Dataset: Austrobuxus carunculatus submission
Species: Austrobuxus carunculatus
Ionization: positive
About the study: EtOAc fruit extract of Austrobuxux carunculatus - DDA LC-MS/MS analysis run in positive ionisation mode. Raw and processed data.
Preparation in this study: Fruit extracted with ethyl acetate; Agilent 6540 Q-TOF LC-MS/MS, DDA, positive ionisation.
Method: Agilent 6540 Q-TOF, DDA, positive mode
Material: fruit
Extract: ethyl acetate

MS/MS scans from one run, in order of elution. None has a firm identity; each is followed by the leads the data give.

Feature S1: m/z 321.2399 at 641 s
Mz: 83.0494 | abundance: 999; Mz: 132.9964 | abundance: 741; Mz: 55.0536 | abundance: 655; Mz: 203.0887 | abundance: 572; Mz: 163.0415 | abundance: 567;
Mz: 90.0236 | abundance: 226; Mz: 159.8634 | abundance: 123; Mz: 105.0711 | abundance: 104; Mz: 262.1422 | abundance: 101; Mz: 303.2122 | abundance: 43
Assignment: Fragments with one fitting formula: 83.0494 C5H7O+, 55.0536 C4H7+.

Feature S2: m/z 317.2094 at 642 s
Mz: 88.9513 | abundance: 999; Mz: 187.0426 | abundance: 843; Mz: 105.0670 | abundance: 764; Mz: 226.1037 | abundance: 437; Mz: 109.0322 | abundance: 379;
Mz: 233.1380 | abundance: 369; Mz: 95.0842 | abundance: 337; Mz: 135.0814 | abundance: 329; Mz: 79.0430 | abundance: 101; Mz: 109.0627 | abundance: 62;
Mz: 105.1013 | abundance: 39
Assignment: Composition C18H30NaO3+; not identified further. This ion alone may not settle the call. Some main peaks are unassigned, so the spectrum may be mixed.

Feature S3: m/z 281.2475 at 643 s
Mz: 55.0539 | abundance: 999 | annotation: C4H7+; Mz: 69.0693 | abundance: 439 | annotation: C5H9+; Mz: 81.0697 | abundance: 302 | annotation: C6H9+; Mz: 93.0707 | abundance: 176 | annotation: C7H9+; Mz: 67.0535 | abundance: 165 | annotation: C5H7+;
Mz: 95.0859 | abundance: 138 | annotation: C7H11+; Mz: 91.0534 | abundance: 92 | annotation: C7H7+; Mz: 83.0867 | abundance: 89; Mz: 133.1001 | abundance: 81 | annotation: C10H13+; Mz: 109.1009 | abundance: 77 | annotation: C8H13+;
Mz: 97.1023 | abundance: 65; Mz: 107.0847 | abundance: 62 | annotation: C8H11+; Mz: 80.0626 | abundance: 48; Mz: 79.0537 | abundance: 46 | annotation: C6H7+; Mz: 151.1110 | abundance: 45 | annotation: C10H15O+;
Mz: 83.0497 | abundance: 45 | annotation: C5H7O+; Mz: 57.0700 | abundance: 43 | annotation: C4H9+; Mz: 119.0840 | abundance: 34; Mz: 121.1026 | abundance: 28; Mz: 69.0336 | abundance: 27;
Mz: 97.0622 | abundance: 27; Mz: 168.0266 | abundance: 19
Assignment: Composition C18H33O2+; not identified further.

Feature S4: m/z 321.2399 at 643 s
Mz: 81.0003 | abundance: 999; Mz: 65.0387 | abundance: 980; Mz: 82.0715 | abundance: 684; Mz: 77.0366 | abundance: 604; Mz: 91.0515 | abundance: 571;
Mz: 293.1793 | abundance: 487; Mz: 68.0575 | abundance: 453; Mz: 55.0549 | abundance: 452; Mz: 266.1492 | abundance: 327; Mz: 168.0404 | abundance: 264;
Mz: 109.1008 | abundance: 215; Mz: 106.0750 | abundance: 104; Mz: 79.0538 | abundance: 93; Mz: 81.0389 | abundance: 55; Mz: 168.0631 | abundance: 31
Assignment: Fragments with one fitting formula: 109.1008 C8H13+, 79.0538 C6H7+, 65.0387 C5H5+.

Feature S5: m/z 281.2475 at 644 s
Mz: 69.0699 | abundance: 999 | annotation: C5H9+; Mz: 55.0537 | abundance: 853 | annotation: C4H7+; Mz: 67.0537 | abundance: 663 | annotation: C5H7+; Mz: 81.0700 | abundance: 505 | annotation: C6H9+; Mz: 95.0857 | abundance: 297 | annotation: C7H11+;
Mz: 93.0698 | abundance: 255 | annotation: C7H9+; Mz: 83.0854 | abundance: 245 | annotation: C6H11+; Mz: 97.1010 | abundance: 238 | annotation: C7H13+; Mz: 91.0542 | abundance: 217 | annotation: C7H7+; Mz: 79.0533 | abundance: 186 | annotation: C6H7+;
Mz: 83.0491 | abundance: 121 | annotation: C5H7O+; Mz: 109.0996 | abundance: 105; Mz: 105.0696 | abundance: 103 | annotation: C8H9+; Mz: 121.1008 | abundance: 101 | annotation: C9H13+; Mz: 57.0687 | abundance: 98;
Mz: 135.1150 | abundance: 78; Mz: 101.0585 | abundance: 66; Mz: 53.0394 | abundance: 39; Mz: 107.0842 | abundance: 36; Mz: 55.0183 | abundance: 32;
Mz: 57.0323 | abundance: 30; Mz: 232.1227 | abundance: 28
Assignment: Composition C18H33O2+; not identified further. Class: Fatty Acyls.

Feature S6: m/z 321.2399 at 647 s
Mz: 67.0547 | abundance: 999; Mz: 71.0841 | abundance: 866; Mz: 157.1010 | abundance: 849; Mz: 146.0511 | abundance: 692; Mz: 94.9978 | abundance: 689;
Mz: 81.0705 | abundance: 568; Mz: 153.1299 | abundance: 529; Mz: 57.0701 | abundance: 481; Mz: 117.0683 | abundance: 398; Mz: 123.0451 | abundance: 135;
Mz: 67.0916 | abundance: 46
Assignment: Best ion formula, uncertain: C18H34NaO3+. The call may need more than this one scan.

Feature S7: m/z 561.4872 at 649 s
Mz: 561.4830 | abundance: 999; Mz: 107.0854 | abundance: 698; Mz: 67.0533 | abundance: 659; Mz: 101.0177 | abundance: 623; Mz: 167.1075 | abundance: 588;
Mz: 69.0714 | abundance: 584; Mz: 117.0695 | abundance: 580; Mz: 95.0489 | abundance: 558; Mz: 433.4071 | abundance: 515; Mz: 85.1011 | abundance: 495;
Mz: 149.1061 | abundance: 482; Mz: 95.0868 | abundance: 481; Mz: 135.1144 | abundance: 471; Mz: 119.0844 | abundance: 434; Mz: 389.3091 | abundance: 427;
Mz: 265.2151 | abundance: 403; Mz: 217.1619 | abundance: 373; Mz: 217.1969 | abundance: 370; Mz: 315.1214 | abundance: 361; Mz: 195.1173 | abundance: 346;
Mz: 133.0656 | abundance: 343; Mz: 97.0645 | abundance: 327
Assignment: Fragments with one fitting formula: 117.0695 C9H9+, 107.0854 C8H11+, 97.0645 C6H9O+, 95.0489 C6H7O+, 85.1011 C6H13+.

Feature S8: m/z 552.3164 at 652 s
Mz: 147.0811 | abundance: 999 | annotation: C10H11O+; Mz: 193.0860 | abundance: 941 | annotation: C11H13O3+; Mz: 213.0903 | abundance: 884 | annotation: C14H13O2+; Mz: 231.1013 | abundance: 672 | annotation: C14H15O3+; Mz: 95.0486 | abundance: 651 | annotation: C6H7O+;
Mz: 71.0856 | abundance: 628 | annotation: C5H11+; Mz: 121.0633 | abundance: 595; Mz: 135.0809 | abundance: 512 | annotation: C9H11O+; Mz: 203.1046 | abundance: 481; Mz: 259.0968 | abundance: 394 | annotation: C15H15O4+;
Mz: 237.1272 | abundance: 384 | annotation: C17H17O+; Mz: 55.0534 | abundance: 362 | annotation: C4H7+; Mz: 157.1016 | abundance: 358 | annotation: C12H13+; Mz: 177.0535 | abundance: 355 | annotation: C10H9O3+; Mz: 153.0545 | abundance: 342 | annotation: C8H9O3+;
Mz: 215.1071 | abundance: 337 | annotation: C14H15O2+; Mz: 125.0594 | abundance: 335 | annotation: C7H9O2+; Mz: 185.0940 | abundance: 335; Mz: 255.1375 | abundance: 325 | annotation: C17H19O2+; Mz: 189.0881 | abundance: 324;
Mz: 159.0805 | abundance: 319 | annotation: C11H11O+; Mz: 173.0583 | abundance: 299
Assignment: Best ion formula, uncertain: C29H46NO9+.

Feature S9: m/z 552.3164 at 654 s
Mz: 193.0856 | abundance: 999 | annotation: C11H13O3+; Mz: 81.0698 | abundance: 986 | annotation: C6H9+; Mz: 145.0631 | abundance: 871; Mz: 227.1444 | abundance: 767; Mz: 213.0909 | abundance: 719 | annotation: C14H13O2+;
Mz: 105.0696 | abundance: 672 | annotation: C8H9+; Mz: 135.1163 | abundance: 594 | annotation: C10H15+; Mz: 133.0637 | abundance: 578 | annotation: C9H9O+; Mz: 283.0944 | abundance: 574; Mz: 71.0850 | abundance: 573 | annotation: C5H11+;
Mz: 211.1108 | abundance: 555 | annotation: C15H15O+; Mz: 277.1083 | abundance: 530; Mz: 147.0803 | abundance: 524 | annotation: C10H11O+; Mz: 125.0603 | abundance: 521 | annotation: C7H9O2+; Mz: 142.0762 | abundance: 493;
Mz: 237.0915 | abundance: 482 | annotation: C16H13O2+; Mz: 175.1111 | abundance: 480 | annotation: C12H15O+; Mz: 157.1039 | abundance: 461; Mz: 227.1044 | abundance: 449; Mz: 271.1317 | abundance: 422 | annotation: C17H19O3+;
Mz: 183.0786 | abundance: 415; Mz: 201.0515 | abundance: 390
Assignment: Best ion formula, uncertain: C29H46NO9+.

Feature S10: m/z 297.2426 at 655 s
Mz: 67.0539 | abundance: 999 | annotation: C5H7+; Mz: 55.0539 | abundance: 926 | annotation: C4H7+; Mz: 81.0698 | abundance: 793 | annotation: C6H9+; Mz: 69.0699 | abundance: 732 | annotation: C5H9+; Mz: 55.0177 | abundance: 731 | annotation: C3H3O+;
Mz: 57.0330 | abundance: 515 | annotation: C3H5O+; Mz: 79.0540 | abundance: 482 | annotation: C6H7+; Mz: 95.0853 | abundance: 433 | annotation: C7H11+; Mz: 83.0853 | abundance: 343 | annotation: C6H11+; Mz: 57.0697 | abundance: 304 | annotation: C4H9+;
Mz: 93.0694 | abundance: 250 | annotation: C7H9+; Mz: 97.0639 | abundance: 147 | annotation: C6H9O+; Mz: 97.1007 | abundance: 133 | annotation: C7H13+; Mz: 83.0493 | abundance: 128 | annotation: C5H7O+; Mz: 107.0865 | abundance: 127;
Mz: 71.0491 | abundance: 97 | annotation: C4H7O+; Mz: 151.0203 | abundance: 87; Mz: 91.0538 | abundance: 86 | annotation: C7H7+; Mz: 59.0481 | abundance: 77 | annotation: C3H7O+; Mz: 71.0850 | abundance: 63 | annotation: C5H11+;
Mz: 109.1014 | abundance: 53 | annotation: C8H13+; Mz: 121.1012 | abundance: 50 | annotation: C9H13+
Assignment: Tentatively the lipid FA 18:2;O (C18H32O3, [M+H]+).

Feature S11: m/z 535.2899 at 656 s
Mz: 147.0806 | abundance: 999 | annotation: C10H11O+; Mz: 57.0707 | abundance: 958 | annotation: C4H9+; Mz: 185.0950 | abundance: 875 | annotation: C13H13O+; Mz: 135.0806 | abundance: 683 | annotation: C9H11O+; Mz: 193.0852 | abundance: 622 | annotation: C11H13O3+;
Mz: 345.1341 | abundance: 603 | annotation: C19H21O6+; Mz: 231.1016 | abundance: 582 | annotation: C14H15O3+; Mz: 81.0702 | abundance: 568 | annotation: C6H9+; Mz: 243.1015 | abundance: 549 | annotation: C15H15O3+; Mz: 83.0493 | abundance: 545 | annotation: C5H7O+;
Mz: 197.0961 | abundance: 542 | annotation: C14H13O+; Mz: 181.1000 | abundance: 540 | annotation: C14H13+; Mz: 165.0661 | abundance: 528; Mz: 119.0843 | abundance: 500; Mz: 253.1195 | abundance: 490;
Mz: 198.0677 | abundance: 488 | annotation: C13H10O2+•; Mz: 173.0958 | abundance: 463 | annotation: C12H13O+; Mz: 71.0842 | abundance: 435; Mz: 121.1013 | abundance: 408 | annotation: C9H13+; Mz: 215.1396 | abundance: 404;
Mz: 158.1037 | abundance: 401; Mz: 69.0328 | abundance: 399 | annotation: C4H5O+
Assignment: Best ion formula, uncertain: C29H43O9+.

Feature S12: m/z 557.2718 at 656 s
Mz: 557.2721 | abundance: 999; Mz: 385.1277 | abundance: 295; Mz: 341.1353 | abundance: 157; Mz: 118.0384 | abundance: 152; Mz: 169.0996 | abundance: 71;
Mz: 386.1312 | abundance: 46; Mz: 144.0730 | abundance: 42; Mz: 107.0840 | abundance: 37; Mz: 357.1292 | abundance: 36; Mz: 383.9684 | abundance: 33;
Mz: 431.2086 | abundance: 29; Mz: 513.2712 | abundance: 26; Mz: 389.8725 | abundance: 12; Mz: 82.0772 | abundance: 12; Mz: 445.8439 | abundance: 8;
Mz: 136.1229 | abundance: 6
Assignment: Best ion formula, uncertain: C29H42NaO9+.

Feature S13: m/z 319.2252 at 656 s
Mz: 133.0657 | abundance: 999; Mz: 53.0383 | abundance: 979 | annotation: C4H5+; Mz: 184.0845 | abundance: 957; Mz: 103.0541 | abundance: 855 | annotation: C8H7+; Mz: 143.0849 | abundance: 711 | annotation: C11H11+;
Mz: 119.0846 | abundance: 669 | annotation: C9H11+; Mz: 157.1003 | abundance: 634 | annotation: C12H13+; Mz: 79.0543 | abundance: 608 | annotation: C6H7+; Mz: 143.0494 | abundance: 559; Mz: 166.0736 | abundance: 437;
Mz: 173.0591 | abundance: 341; Mz: 227.1067 | abundance: 324; Mz: 167.0864 | abundance: 301; Mz: 160.0522 | abundance: 235; Mz: 177.0686 | abundance: 208;
Mz: 177.0517 | abundance: 198 | annotation: C8H10NaO3+; Mz: 176.0472 | abundance: 159; Mz: 171.0411 | abundance: 87; Mz: 183.0340 | abundance: 55; Mz: 53.0610 | abundance: 30;
Mz: 103.1048 | abundance: 27
Assignment: Composition C18H32NaO3+; not identified further. This ion alone may not settle the call.

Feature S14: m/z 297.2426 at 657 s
Mz: 67.0539 | abundance: 999 | annotation: C5H7+; Mz: 81.0699 | abundance: 457 | annotation: C6H9+; Mz: 55.0174 | abundance: 410 | annotation: C3H3O+; Mz: 55.0542 | abundance: 393 | annotation: C4H7+; Mz: 95.0851 | abundance: 356 | annotation: C7H11+;
Mz: 79.0542 | abundance: 336 | annotation: C6H7+; Mz: 69.0699 | abundance: 324 | annotation: C5H9+; Mz: 57.0335 | abundance: 291 | annotation: C3H5O+; Mz: 57.0697 | abundance: 268 | annotation: C4H9+; Mz: 91.0544 | abundance: 210 | annotation: C7H7+;
Mz: 93.0693 | abundance: 152 | annotation: C7H9+; Mz: 109.1021 | abundance: 110; Mz: 121.1003 | abundance: 90 | annotation: C9H13+; Mz: 83.0496 | abundance: 90 | annotation: C5H7O+; Mz: 83.0840 | abundance: 75;
Mz: 71.0841 | abundance: 50; Mz: 77.0385 | abundance: 46 | annotation: C6H5+; Mz: 94.0727 | abundance: 45; Mz: 97.0646 | abundance: 42 | annotation: C6H9O+; Mz: 177.1268 | abundance: 39;
Mz: 117.0688 | abundance: 39; Mz: 121.0704 | abundance: 38
Assignment: Tentatively the lipid FA 18:2;O (C18H32O3, [M+H]+).

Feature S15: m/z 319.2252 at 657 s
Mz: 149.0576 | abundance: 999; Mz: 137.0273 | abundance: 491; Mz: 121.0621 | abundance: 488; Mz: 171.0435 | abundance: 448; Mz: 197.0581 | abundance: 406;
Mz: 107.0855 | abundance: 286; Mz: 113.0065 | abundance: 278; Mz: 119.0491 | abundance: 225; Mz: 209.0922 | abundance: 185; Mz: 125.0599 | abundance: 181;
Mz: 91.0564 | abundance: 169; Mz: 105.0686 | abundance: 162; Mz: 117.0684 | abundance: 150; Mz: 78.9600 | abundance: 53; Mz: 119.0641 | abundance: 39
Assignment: Best ion formula, uncertain: C18H32NaO3+. This ion alone may not settle the call.

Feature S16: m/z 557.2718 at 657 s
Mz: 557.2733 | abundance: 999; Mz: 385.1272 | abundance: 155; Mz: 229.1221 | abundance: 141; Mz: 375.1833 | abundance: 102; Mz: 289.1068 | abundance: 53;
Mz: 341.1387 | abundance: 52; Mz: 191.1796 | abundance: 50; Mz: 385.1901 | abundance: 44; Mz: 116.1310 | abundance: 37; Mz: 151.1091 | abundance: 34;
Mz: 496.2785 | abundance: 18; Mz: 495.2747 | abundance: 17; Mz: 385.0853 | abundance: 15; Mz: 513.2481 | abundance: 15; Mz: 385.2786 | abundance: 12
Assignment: Best ion formula, uncertain: C29H42NaO9+. This scan alone may not settle the call.

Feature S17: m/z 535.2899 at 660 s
Mz: 193.0857 | abundance: 999 | annotation: C11H13O3+; Mz: 147.0805 | abundance: 808 | annotation: C10H11O+; Mz: 121.0629 | abundance: 721; Mz: 211.1107 | abundance: 648 | annotation: C15H15O+; Mz: 169.1003 | abundance: 639 | annotation: C13H13+;
Mz: 81.0697 | abundance: 541 | annotation: C6H9+; Mz: 147.0436 | abundance: 478 | annotation: C9H7O2+; Mz: 151.0745 | abundance: 427 | annotation: C9H11O2+; Mz: 158.0729 | abundance: 419 | annotation: C11H10O+•; Mz: 101.0233 | abundance: 414 | annotation: C4H5O3+;
Mz: 114.0903 | abundance: 410; Mz: 299.1266 | abundance: 394 | annotation: C18H19O4+; Mz: 223.0738 | abundance: 386; Mz: 67.0175 | abundance: 364 | annotation: C4H3O+; Mz: 243.0996 | abundance: 360;
Mz: 197.1324 | abundance: 359 | annotation: C15H17+; Mz: 239.1064 | abundance: 349 | annotation: C16H15O2+; Mz: 171.0796 | abundance: 346 | annotation: C12H11O+; Mz: 57.0691 | abundance: 323 | annotation: C4H9+; Mz: 117.0687 | abundance: 311;
Mz: 135.0056 | abundance: 310; Mz: 345.1324 | abundance: 308 | annotation: C19H21O6+
Assignment: Best ion formula, uncertain: C29H43O9+.

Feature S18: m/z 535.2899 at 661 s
Mz: 121.0630 | abundance: 999; Mz: 185.0950 | abundance: 968 | annotation: C13H13O+; Mz: 97.0641 | abundance: 802 | annotation: C6H9O+; Mz: 317.1391 | abundance: 774 | annotation: C18H21O5+; Mz: 253.1232 | abundance: 680;
Mz: 71.0847 | abundance: 672 | annotation: C5H11+; Mz: 255.1372 | abundance: 624 | annotation: C17H19O2+; Mz: 95.0851 | abundance: 620 | annotation: C7H11+; Mz: 175.0754 | abundance: 619 | annotation: C11H11O2+; Mz: 213.0907 | abundance: 618 | annotation: C14H13O2+;
Mz: 231.1013 | abundance: 584 | annotation: C14H15O3+; Mz: 143.0851 | abundance: 547 | annotation: C11H11+; Mz: 95.0486 | abundance: 522 | annotation: C6H7O+; Mz: 133.0653 | abundance: 516 | annotation: C9H9O+; Mz: 203.1053 | abundance: 503;
Mz: 225.1270 | abundance: 502 | annotation: C16H17O+; Mz: 107.0489 | abundance: 495 | annotation: C7H7O+; Mz: 109.0639 | abundance: 480 | annotation: C7H9O+; Mz: 125.0594 | abundance: 475 | annotation: C7H9O2+; Mz: 301.1440 | abundance: 440 | annotation: C18H21O4+;
Mz: 83.0486 | abundance: 438 | annotation: C5H7O+; Mz: 169.0986 | abundance: 425
Assignment: Best ion formula, uncertain: C29H43O9+.

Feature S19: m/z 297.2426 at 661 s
Mz: 57.0699 | abundance: 999 | annotation: C4H9+; Mz: 79.0548 | abundance: 817 | annotation: C6H7+; Mz: 81.0696 | abundance: 791 | annotation: C6H9+; Mz: 67.0538 | abundance: 776 | annotation: C5H7+; Mz: 69.0699 | abundance: 737 | annotation: C5H9+;
Mz: 55.0536 | abundance: 680 | annotation: C4H7+; Mz: 95.0849 | abundance: 449 | annotation: C7H11+; Mz: 93.0701 | abundance: 400 | annotation: C7H9+; Mz: 77.0380 | abundance: 310 | annotation: C6H5+; Mz: 57.0346 | abundance: 270;
Mz: 91.0554 | abundance: 240; Mz: 107.0862 | abundance: 205 | annotation: C8H11+; Mz: 55.0175 | abundance: 170 | annotation: C3H3O+; Mz: 83.0861 | abundance: 149 | annotation: C6H11+; Mz: 71.0841 | abundance: 114;
Mz: 127.0758 | abundance: 108 | annotation: C7H11O2+; Mz: 121.0989 | abundance: 101; Mz: 80.0580 | abundance: 93; Mz: 89.0599 | abundance: 67; Mz: 109.0989 | abundance: 65;
Mz: 145.1003 | abundance: 62 | annotation: C11H13+; Mz: 71.0476 | abundance: 57
Assignment: Tentatively the lipid FA 18:2;O (C18H32O3, [M+H]+).

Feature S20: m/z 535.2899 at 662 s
Mz: 147.0805 | abundance: 999 | annotation: C10H11O+; Mz: 213.0900 | abundance: 762 | annotation: C14H13O2+; Mz: 57.0700 | abundance: 673 | annotation: C4H9+; Mz: 71.0851 | abundance: 648 | annotation: C5H11+; Mz: 185.0956 | abundance: 621 | annotation: C13H13O+;
Mz: 137.0598 | abundance: 543 | annotation: C8H9O2+; Mz: 81.0702 | abundance: 501 | annotation: C6H9+; Mz: 187.0751 | abundance: 429 | annotation: C12H11O2+; Mz: 85.1015 | abundance: 409 | annotation: C6H13+; Mz: 149.0595 | abundance: 404 | annotation: C9H9O2+;
Mz: 169.0995 | abundance: 394; Mz: 231.1012 | abundance: 375 | annotation: C14H15O3+; Mz: 171.0800 | abundance: 364 | annotation: C12H11O+; Mz: 175.0754 | abundance: 350 | annotation: C11H11O2+; Mz: 191.0694 | abundance: 345 | annotation: C11H11O3+;
Mz: 193.0859 | abundance: 344 | annotation: C11H13O3+; Mz: 227.1435 | abundance: 333 | annotation: C16H19O+; Mz: 203.1063 | abundance: 327 | annotation: C13H15O2+; Mz: 317.1383 | abundance: 319 | annotation: C18H21O5+; Mz: 117.0693 | abundance: 312 | annotation: C9H9+;
Mz: 125.0597 | abundance: 307 | annotation: C7H9O2+; Mz: 95.0857 | abundance: 303 | annotation: C7H11+
Assignment: Best ion formula, uncertain: C29H43O9+.

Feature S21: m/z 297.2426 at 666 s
Mz: 55.0541 | abundance: 999 | annotation: C4H7+; Mz: 67.0539 | abundance: 960 | annotation: C5H7+; Mz: 55.0176 | abundance: 797 | annotation: C3H3O+; Mz: 57.0696 | abundance: 795 | annotation: C4H9+; Mz: 81.0697 | abundance: 748 | annotation: C6H9+;
Mz: 95.0856 | abundance: 683 | annotation: C7H11+; Mz: 69.0697 | abundance: 674 | annotation: C5H9+; Mz: 57.0330 | abundance: 405 | annotation: C3H5O+; Mz: 79.0544 | abundance: 390 | annotation: C6H7+; Mz: 93.0694 | abundance: 379 | annotation: C7H9+;
Mz: 71.0852 | abundance: 257 | annotation: C5H11+; Mz: 71.0125 | abundance: 224 | annotation: C3H3O2+; Mz: 109.1012 | abundance: 206 | annotation: C8H13+; Mz: 83.0490 | abundance: 193 | annotation: C5H7O+; Mz: 83.0854 | abundance: 166 | annotation: C6H11+;
Mz: 107.0849 | abundance: 152 | annotation: C8H11+; Mz: 183.1381 | abundance: 133 | annotation: C11H19O2+; Mz: 91.0543 | abundance: 133 | annotation: C7H7+; Mz: 77.0387 | abundance: 129 | annotation: C6H5+; Mz: 97.0648 | abundance: 118 | annotation: C6H9O+;
Mz: 97.1018 | abundance: 85 | annotation: C7H13+; Mz: 71.0489 | abundance: 82 | annotation: C4H7O+
Assignment: Tentatively the lipid FA 18:2;O (C18H32O3, [M+H]+).

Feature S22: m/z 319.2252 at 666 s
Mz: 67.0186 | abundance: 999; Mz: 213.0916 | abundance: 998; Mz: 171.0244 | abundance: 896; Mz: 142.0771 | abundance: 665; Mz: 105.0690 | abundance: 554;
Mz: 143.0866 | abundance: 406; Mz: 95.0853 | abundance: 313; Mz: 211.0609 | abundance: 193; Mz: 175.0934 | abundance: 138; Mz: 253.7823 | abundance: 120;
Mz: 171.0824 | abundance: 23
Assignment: Composition C18H32NaO3+; not identified further. This ion alone may not settle the call.
